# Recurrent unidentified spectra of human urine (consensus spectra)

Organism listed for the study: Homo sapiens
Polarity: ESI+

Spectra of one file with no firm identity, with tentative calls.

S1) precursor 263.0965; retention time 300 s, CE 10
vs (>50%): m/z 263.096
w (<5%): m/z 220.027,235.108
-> Composition C12H15N4OS+; not identified further. A better scan would help confirm this.

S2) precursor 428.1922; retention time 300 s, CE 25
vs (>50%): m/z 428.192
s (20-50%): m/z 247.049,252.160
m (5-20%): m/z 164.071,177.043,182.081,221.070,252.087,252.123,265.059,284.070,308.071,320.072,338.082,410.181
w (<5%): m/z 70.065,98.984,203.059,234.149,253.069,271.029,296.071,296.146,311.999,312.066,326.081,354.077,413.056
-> Best ion formula, uncertain: C20H30NO9+. A better scan would help confirm this.

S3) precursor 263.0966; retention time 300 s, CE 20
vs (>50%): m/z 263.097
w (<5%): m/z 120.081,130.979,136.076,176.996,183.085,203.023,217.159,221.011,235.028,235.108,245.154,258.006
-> Composition C12H15N4OS+; not identified further. A better scan would help confirm this.

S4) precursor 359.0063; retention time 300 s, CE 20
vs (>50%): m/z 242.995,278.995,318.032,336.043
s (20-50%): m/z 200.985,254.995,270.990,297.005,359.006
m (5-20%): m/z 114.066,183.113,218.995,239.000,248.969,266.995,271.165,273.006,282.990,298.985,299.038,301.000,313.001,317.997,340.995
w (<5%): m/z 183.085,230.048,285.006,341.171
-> Reads as iron adduct ion (FeC12H15O9+). A better scan would help confirm this.

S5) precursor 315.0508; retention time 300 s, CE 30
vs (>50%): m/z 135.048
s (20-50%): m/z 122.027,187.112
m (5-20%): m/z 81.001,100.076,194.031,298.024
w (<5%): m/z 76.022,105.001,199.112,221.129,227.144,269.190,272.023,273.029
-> C9H19N2O4S3+; most likely C9H18N2O4S3 as [M+H]+. No structure assigned. Likely class: Carboxylic acids and derivatives.
Peak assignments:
  81.001 CH5O2S+
  100.076 C5H10NO+
  122.027 C3H8NO2S+
  135.048 C5H11O2S+
  194.031 C6H12NO2S2+
  298.024 C9H16NO4S3+ loss of NH3

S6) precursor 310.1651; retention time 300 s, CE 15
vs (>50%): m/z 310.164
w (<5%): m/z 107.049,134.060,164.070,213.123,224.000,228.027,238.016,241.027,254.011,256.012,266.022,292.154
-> Losses from the precursor: H2O to 292.154. Low-mass fragments fit 107.049 C7H7O+.

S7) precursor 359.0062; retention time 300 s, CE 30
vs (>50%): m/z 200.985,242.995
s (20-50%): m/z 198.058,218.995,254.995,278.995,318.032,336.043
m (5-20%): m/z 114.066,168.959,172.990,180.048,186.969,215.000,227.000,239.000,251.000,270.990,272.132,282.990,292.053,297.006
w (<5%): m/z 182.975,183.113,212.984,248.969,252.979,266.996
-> Reads as iron adduct ion (FeC12H15O9+).

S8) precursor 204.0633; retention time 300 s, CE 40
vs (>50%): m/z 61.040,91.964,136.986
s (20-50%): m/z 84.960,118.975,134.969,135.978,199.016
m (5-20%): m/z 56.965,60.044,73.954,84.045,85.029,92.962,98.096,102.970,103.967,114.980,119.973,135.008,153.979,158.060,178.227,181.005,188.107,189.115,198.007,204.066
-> Low-mass fragments fit 85.029 C4H5O2+, 84.045 C4H6NO+, 60.044 C2H6NO+. Often a marker: 84.045 (glutamate or glutamine fragment); isomers are possible.

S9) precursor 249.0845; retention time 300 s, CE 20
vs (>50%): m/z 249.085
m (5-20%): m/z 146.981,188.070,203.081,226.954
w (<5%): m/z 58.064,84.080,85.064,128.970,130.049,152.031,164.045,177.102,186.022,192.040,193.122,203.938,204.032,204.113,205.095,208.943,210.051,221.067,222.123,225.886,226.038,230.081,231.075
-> Losses from the precursor: H2O to 231.075, CO2 to 205.095.

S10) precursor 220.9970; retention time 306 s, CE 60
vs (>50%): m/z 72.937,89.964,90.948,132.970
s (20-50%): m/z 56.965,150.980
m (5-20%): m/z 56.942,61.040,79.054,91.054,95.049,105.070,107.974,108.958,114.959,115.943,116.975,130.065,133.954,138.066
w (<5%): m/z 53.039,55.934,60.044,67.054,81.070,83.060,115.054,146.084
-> Reads as inorganic or metal-containing ion.

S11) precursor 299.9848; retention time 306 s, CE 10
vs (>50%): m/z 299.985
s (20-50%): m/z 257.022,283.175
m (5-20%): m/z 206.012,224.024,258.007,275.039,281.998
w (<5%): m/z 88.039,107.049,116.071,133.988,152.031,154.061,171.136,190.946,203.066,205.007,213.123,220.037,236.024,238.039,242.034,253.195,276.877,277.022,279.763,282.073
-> Low-mass fragments fit 88.039 C3H6NO2+.

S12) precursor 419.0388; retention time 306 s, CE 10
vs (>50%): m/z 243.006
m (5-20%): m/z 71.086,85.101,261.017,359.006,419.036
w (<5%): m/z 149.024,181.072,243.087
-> Losses from the precursor: C6H8O6 to 243.006. Low-mass fragments fit 85.101 C6H13+, 71.086 C5H11+.

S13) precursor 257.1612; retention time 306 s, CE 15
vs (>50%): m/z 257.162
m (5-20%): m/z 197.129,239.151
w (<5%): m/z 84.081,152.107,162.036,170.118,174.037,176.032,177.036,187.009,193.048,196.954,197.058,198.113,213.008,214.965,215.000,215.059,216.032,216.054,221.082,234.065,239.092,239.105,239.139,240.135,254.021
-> Best ion formula, uncertain: C11H21N4O3+.

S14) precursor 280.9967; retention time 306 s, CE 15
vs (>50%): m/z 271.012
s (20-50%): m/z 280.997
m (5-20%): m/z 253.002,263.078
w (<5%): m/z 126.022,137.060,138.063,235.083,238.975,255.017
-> Reads as iron adduct ion (FeC8H9N4O4+). A better scan would help confirm this.

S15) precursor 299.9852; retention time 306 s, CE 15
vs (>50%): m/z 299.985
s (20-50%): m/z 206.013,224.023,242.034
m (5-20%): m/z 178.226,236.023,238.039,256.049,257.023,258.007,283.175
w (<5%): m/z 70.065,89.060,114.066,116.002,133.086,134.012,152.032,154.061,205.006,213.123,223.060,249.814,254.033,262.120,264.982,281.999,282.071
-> Low-mass fragments fit 89.060 C4H9O2+.
